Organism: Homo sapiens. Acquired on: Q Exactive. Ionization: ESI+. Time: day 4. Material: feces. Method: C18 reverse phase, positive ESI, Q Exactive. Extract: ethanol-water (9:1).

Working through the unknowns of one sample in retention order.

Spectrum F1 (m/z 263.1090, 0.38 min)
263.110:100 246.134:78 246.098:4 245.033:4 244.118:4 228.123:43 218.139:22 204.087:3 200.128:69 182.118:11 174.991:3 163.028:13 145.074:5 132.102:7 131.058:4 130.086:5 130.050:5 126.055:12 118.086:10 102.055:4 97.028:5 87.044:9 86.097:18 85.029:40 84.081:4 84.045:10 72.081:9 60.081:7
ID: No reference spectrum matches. Formula: undetermined. By mass alone: 87.044 C4H7O2+, 85.029 C4H5O2+, 60.081 C3H10N+. Often a marker: 85.029 (the acylcarnitine marker); isomers are possible.

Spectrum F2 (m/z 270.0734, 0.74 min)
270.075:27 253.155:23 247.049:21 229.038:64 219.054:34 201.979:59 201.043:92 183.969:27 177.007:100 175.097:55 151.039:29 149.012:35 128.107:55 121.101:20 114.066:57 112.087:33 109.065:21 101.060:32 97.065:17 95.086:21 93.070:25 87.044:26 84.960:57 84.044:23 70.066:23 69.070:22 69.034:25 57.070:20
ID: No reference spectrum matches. Formula: undetermined. By mass alone: 109.065 C7H9O+, 95.086 C7H11+, 93.070 C7H9+, 87.044 C4H7O2+, 84.044 C4H6NO+, 70.066 C4H8N+, 69.070 C5H9+, 57.070 C4H9+. Often a marker: 84.044 (glutamate or glutamine fragment), 70.066 (proline immonium); isomers are possible.

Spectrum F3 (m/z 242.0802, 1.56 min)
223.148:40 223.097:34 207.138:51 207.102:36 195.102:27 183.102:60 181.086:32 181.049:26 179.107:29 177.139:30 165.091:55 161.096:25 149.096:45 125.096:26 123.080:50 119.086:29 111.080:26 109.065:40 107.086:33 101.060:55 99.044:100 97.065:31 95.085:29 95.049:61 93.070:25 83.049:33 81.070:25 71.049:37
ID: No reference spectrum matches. Formula: undetermined. By mass alone: 119.086 C9H11+, 107.086 C8H11+, 95.085 C7H11+, 93.070 C7H9+, 81.070 C6H9+.

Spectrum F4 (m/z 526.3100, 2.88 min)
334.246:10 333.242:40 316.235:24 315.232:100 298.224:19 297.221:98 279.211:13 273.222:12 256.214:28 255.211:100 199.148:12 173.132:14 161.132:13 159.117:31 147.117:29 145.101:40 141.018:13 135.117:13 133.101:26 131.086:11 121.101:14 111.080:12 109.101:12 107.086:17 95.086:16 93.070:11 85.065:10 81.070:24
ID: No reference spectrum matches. Formula: undetermined. By mass alone: 173.132 C13H17+, 161.132 C12H17+, 159.117 C12H15+, 147.117 C11H15+, 145.101 C11H13+, 135.117 C10H15+, 133.101 C10H13+, 131.086 C10H11+, 121.101 C9H13+, 109.101 C8H13+, 107.086 C8H11+, 95.086 C7H11+, 93.070 C7H9+, 81.070 C6H9+.

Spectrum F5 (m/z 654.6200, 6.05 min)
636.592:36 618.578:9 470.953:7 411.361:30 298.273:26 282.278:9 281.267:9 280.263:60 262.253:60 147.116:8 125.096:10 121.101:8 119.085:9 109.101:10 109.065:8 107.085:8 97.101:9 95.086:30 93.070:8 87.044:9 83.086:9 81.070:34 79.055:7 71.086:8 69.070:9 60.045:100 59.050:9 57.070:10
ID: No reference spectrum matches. Formula candidates: C44H80NO2+ (90% of fragment height). Under C44H80NO2+: assigned ions: 411.361 C29H47O+, 298.273 C18H36NO2+, 282.278 C18H36NO+, 280.263 C18H34NO+, 262.253 C18H32N+, 147.116 C11H15+, 125.096 C8H13O+, 121.101 C9H13+, 119.085 C9H11+, 109.101 C8H13+, 109.065 C7H9O+, 107.085 C8H11+, 97.101 C7H13+, 95.086 C7H11+, 93.070 C7H9+, 87.044 C4H7O2+, 83.086 C6H11+, 81.070 C6H9+, 79.055 C6H7+, 71.086 C5H11+, 69.070 C5H9+, 59.050 C3H7O+, 57.070 C4H9+.

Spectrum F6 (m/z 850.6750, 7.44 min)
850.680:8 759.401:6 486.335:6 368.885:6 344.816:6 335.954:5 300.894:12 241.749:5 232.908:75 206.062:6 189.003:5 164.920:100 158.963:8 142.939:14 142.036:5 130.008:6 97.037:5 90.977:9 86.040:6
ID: Ion formula probably C48H93NNaO9+. A better scan would help confirm this. Much of the strong signal is not assigned to this ion.
